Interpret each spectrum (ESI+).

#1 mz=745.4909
VERY STRONG [>60%]: 219.174 [C15H23O+] 745.489 [C44H65N4O6+ (precursor)]
MEDIUM [5-25%]: 728.464 [C44H62N3O6+ (loss of NH3)]
WEAK [<5%]: 163.112 [C11H15O+] 203.143 672.399 713.476
Call: [M+NH4]+ of C44H61N3O6; best candidate, uncertain: CC(C)(C)c1cc(Cn2c(=O)n(Cc3cc(C(C)(C)C)c(O)c(C(C)(C)C)c3)c(=O)n(Cc3cc(C(C)(C)C)c(O)c(C(C)(C)C)c3)c2=O)ccc1O. Likely class: Benzene and substituted derivatives. (p = 0.67). RT 4.3 min.
Possible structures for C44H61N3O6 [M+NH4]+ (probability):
- CC(C)(C)c1cc(Cn2c(=O)n(Cc3cc(C(C)(C)C)c(O)c(C(C)(C)C)c3)c(=O)n(Cc3cc(C(C)(C)C)c(O)c(C(C)(C)C)c3)c2=O)ccc1O: 0.67
- something else: 0.33

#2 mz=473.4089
VERY STRONG [>60%]: 455.400 [C30H51N2O+ (loss of H2O)]
STRONG [25-60%]: 413.266 473.407 [C30H53N2O2+ (precursor)]
MEDIUM [5-25%]: 189.104 413.331 [C27H43NO2+•] 416.388 [C28H50NO+ (loss of C2H3NO)] 426.370 444.379
WEAK [<5%]: 59.065 164.111 166.082 176.100 188.089 188.109 190.108 217.120 385.153 387.127 455.357
Call: The ion is C30H53N2O2+. A better scan would help confirm this. (p = 0.96). RT 4.3 min.

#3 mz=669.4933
VERY STRONG [>60%]: 669.494 [C35H71N2NaO6P+ (precursor)]
STRONG [25-60%]: 610.422 [C32H62NNaO6P+ (loss of C3H9N)]
MEDIUM [5-25%]: 279.092 486.422 652.379
WEAK [<5%]: 59.064 86.101 235.158 237.166 486.445 583.334 609.425 [C33H63NaO6P+ (loss of C2H8N2)] 610.478 625.061 651.205
Call: C35H71N2NaO6P+; most likely C35H71N2O6P as [M+Na]+. No structure assigned. Likely class: Sphingolipids. A better scan would help confirm this. (p = 0.76). RT 4.4 min.

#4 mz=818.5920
VERY STRONG [>60%]: 818.588 [C44H85NO10P+ (precursor)]
MEDIUM [5-25%]: 184.073 [C5H15NO4P+] 800.577 [C44H83NO9P+ (loss of H2O)]
WEAK [<5%]: 633.321 745.460 815.976
Call: C44H85NO10P+; most likely C44H84NO10P as [M+H]+. No structure assigned. Likely class: Glycerophospholipids. A better scan would help confirm this. (p = 0.71). RT 4.4 min.

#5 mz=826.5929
VERY STRONG [>60%]: 826.596 [C46H85NO9P+ (precursor)]
MEDIUM [5-25%]: 184.074 [C5H15NO4P+] 391.284 [C24H39O4+] 436.344 [C26H46NO4+] 808.578
WEAK [<5%]: 149.023 [C8H5O3+] 279.165 419.314 [C26H43O4+] 419.348 436.388 622.393 704.379 722.374 722.442 766.508 808.542 808.647 823.936
Call: A weak lead: PC 38:4;O, C46H84NO9P, [M+H]+. A better scan would help confirm this. (p = 0.66). RT 4.4 min.

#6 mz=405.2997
VERY STRONG [>60%]: 149.024 [C8H5O3+] 405.298 [C25H41O4+ (precursor)]
STRONG [25-60%]: 370.309
MEDIUM [5-25%]: 57.074 71.088 85.101 [C6H13+] 149.048 167.036 212.928 238.912 259.155 275.173 275.189
WEAK [<5%]: 196.998 256.969 263.197 284.940 352.249 387.331
Call: Ion formula probably C25H41O4+. (p = 0.89). RT 4.4 min.
Possible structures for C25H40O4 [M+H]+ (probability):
- 2-(15-methylhexadecoxycarbonyl)benzoic acid, CC(C)CCCCCCCCCCCCCCOC(=O)c1ccccc1C(=O)O: 0.09
- 2-(14-methylhexadecoxycarbonyl)benzoic acid, CCC(C)CCCCCCCCCCCCCOC(=O)c1ccccc1C(=O)O: 0.08
- 2-(15-methylhexadecan-4-yloxycarbonyl)benzoic acid, CCCC(CCCCCCCCCCC(C)C)OC(=O)c1ccccc1C(=O)O: 0.06
- 2-(5-ethyl-13-methyltetradecan-6-yl)oxycarbonylbenzoic acid, CCCCC(CC)C(CCCCCCC(C)C)OC(=O)c1ccccc1C(=O)O: 0.05
- 2-(2,14-dimethylpentadecan-3-yloxycarbonyl)benzoic acid, CC(C)CCCCCCCCCCC(OC(=O)c1ccccc1C(=O)O)C(C)C: 0.05
- something else: 0.67

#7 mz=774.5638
VERY STRONG [>60%]: 756.552 [C42H79NO8P+ (loss of H2O)] 774.560 [C42H81NO9P+ (precursor)]
STRONG [25-60%]: 184.074 [C5H15NO4P+]
WEAK [<5%]: 185.077 633.510 670.366 772.051
Call: Probably PC 34:2;O, C42H80NO9P, as [M+H]+. (p = 0.75). RT 4.4 min.

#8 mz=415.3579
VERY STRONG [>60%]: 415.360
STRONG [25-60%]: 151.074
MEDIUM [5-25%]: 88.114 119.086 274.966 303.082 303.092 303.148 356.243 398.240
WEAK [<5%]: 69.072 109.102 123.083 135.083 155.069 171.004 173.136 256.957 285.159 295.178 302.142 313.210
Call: Ion formula probably C28H47O2+. This ion alone may not settle the call. RT 4.5 min.

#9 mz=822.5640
VERY STRONG [>60%]: 804.558 [C46H79NO8P+ (loss of H2O)] 822.563 [C46H81NO9P+ (precursor)]
MEDIUM [5-25%]: 184.073 [C5H15NO4P+]
WEAK [<5%]: 124.998 414.365 415.212 432.372 432.381 432.392 485.354 639.506 718.401 728.490 762.434 762.531 763.477 763.510 788.511 791.472 805.448 805.516 819.976
Call: Probably PC 38:6;O, C46H80NO9P, as [M+H]+. (p = 0.80). RT 4.5 min.

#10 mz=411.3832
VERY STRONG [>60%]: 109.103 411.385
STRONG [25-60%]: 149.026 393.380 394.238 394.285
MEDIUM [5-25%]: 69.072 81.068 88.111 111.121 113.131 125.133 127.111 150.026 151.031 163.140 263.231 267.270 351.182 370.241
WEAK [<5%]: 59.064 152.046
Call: Ion formula probably C26H51O3+. A better scan would help confirm this. Much of the strong signal is not assigned to this ion. RT 4.6 min.

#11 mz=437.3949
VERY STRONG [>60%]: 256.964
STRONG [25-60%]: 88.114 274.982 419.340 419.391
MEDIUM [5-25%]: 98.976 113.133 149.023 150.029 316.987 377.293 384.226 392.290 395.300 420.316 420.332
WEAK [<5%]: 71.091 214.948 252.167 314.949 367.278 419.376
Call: Ion formula probably C28H53O3+. This ion alone may not settle the call. RT 4.6 min.

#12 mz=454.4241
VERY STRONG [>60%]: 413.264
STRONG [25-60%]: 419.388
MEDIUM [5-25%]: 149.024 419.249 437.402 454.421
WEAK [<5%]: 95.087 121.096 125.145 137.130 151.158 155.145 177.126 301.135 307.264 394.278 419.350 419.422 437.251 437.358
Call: C28H56NO3+; most likely C28H52O3 as [M+NH4]+. No structure assigned. Much of the strong signal is not assigned to this ion. RT 4.6 min.

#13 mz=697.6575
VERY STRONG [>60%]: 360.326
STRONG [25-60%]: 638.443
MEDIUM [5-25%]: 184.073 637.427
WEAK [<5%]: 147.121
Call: Ion formula probably C44H86N2NaO2+. This ion alone may not settle the call. (p = 0.85). RT 4.6 min.

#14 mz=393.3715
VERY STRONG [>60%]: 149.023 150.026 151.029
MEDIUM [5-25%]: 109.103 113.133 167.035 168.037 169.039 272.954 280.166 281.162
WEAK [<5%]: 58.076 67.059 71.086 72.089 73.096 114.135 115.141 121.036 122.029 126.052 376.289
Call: Ion formula probably C26H49O2+. This ion alone may not settle the call. Much of the strong signal is not assigned to this ion. RT 4.6 min.

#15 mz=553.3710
VERY STRONG [>60%]: 477.360 [C29H49O5+ (loss of C2H4O3)] 553.376 [C31H53O8+ (precursor)]
STRONG [25-60%]: 386.255
MEDIUM [5-25%]: 151.038 [C8H7O3+] 169.055 379.323 [C24H43O3+ (loss of C7H10O5)] 440.346
WEAK [<5%]: 113.023 [C5H5O3+] 169.044 211.131 417.342
Call: Ion formula probably C31H53O8+. This ion alone may not settle the call. (p = 0.69). RT 4.7 min.

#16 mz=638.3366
VERY STRONG [>60%]: 621.309 [C33H51O7P2+ (loss of NH3)]
STRONG [25-60%]: 509.185 [C25H35O7P2+ (loss of C8H19N)] 565.247 [C29H43O7P2+ (loss of C4H11N)]
MEDIUM [5-25%]: 223.052 [C11H12O3P+] 271.205 [C19H27O+] 279.115 [C15H20O3P+] 335.177 453.123 [C21H27O7P2+ (loss of C12H27N)] 638.336 [C33H54NO7P2+ (precursor)]
WEAK [<5%]: 215.143 241.195 297.124 397.061 433.153 619.318
Call: Ion formula probably C33H54NO7P2+. (p = 0.59). RT 4.7 min.
Possible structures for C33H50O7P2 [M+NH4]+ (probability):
- CC(C)(C)c1ccc(OP2OCC3(CO2)COP(=O)(Oc2ccc(C(C)(C)C)cc2C(C)(C)C)OC3)c(C(C)(C)C)c1: 0.39
- something else: 0.61

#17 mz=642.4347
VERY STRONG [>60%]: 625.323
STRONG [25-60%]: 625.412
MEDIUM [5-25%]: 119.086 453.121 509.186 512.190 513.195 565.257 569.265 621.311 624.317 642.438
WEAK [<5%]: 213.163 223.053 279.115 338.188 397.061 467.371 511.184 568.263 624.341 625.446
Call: Neutral losses: NH3 to 625.412. Fragments with one fitting formula: 119.086 C9H11+. RT 4.7 min.

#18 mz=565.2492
VERY STRONG [>60%]: 509.186 [C25H35O7P2+ (loss of C4H8)] 565.248 [C29H43O7P2+ (precursor)]
MEDIUM [5-25%]: 223.051 279.115 [C15H20O3P+] 335.177 453.124 [C21H27O7P2+ (loss of C8H16)]
WEAK [<5%]: 141.069 159.081 175.016 193.042 205.038 215.144 [C15H19O+] 241.063 [C11H14O4P+] 271.206 [C19H27O+] 297.125 377.092 397.063 [C17H19O7P2+ (loss of C12H24)] 507.572
Call: Ion formula probably C29H43O7P2+. (p = 0.58). RT 4.7 min.

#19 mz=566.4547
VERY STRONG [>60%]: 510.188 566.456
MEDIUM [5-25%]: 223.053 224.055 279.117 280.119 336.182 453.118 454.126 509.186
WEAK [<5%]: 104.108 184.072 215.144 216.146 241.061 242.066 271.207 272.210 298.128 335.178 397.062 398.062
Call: Ion formula probably C30H65NO6P+. RT 4.7 min.

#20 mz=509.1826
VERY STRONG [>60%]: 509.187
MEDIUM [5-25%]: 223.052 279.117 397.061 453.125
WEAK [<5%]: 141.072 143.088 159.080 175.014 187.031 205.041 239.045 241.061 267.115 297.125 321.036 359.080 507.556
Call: Reads as metal adduct ion. (p = 0.66). RT 4.8 min.

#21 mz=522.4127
VERY STRONG [>60%]: 427.356 [C29H47O2+ (loss of C2H9NO3)] 487.380 [C31H51O4+ (loss of H2O + NH3)]
STRONG [25-60%]: 445.367 [C29H49O3+ (loss of C2H7NO2)]
MEDIUM [5-25%]: 165.091 [C10H13O2+] 177.092 189.090 191.106 [C12H15O2+] 203.108 [C13H15O2+] 205.124 217.124 231.138 [C15H19O2+] 245.154 [C16H21O2+] 417.375 [C28H49O2+ (loss of C3H7NO3)]
WEAK [<5%]: 71.089 83.089 151.075 [C9H11O2+] 163.077 163.108 167.072 175.077 [C11H11O2+] 345.280 409.344 [C29H45O+ (loss of C2H11NO4)]
Call: C31H56NO5+; most likely C31H52O5 as [M+NH4]+. No structure assigned. Likely class: Prenol lipids. (p = 0.88). RT 4.8 min.

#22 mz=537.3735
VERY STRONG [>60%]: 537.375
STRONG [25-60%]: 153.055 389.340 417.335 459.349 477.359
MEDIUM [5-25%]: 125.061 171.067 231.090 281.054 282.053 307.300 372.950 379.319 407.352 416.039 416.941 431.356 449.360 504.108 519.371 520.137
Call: Fragments with one fitting formula: 153.055 C8H9O3+, 125.061 C7H9O2+. RT 4.9 min.

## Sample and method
Species: Homo sapiens
Material: plasma
Clinical group: metabolic syndrome
Time: visit 4
Dataset: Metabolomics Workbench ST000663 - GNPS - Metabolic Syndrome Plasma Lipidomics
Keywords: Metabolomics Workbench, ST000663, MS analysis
